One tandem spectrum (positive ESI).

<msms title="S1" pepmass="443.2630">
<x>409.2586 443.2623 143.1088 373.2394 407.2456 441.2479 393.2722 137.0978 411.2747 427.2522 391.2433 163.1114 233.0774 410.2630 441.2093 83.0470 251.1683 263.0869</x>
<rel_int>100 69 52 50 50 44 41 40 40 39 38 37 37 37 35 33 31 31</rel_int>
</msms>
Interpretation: Tentative composition C23H39O8+. Retention time: 4.4 min.

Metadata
Study organism: Homo sapiens
Instrument: maXis
Preparation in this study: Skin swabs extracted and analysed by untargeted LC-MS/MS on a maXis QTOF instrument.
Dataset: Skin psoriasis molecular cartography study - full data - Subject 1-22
Tags: Skin, Psoriasis
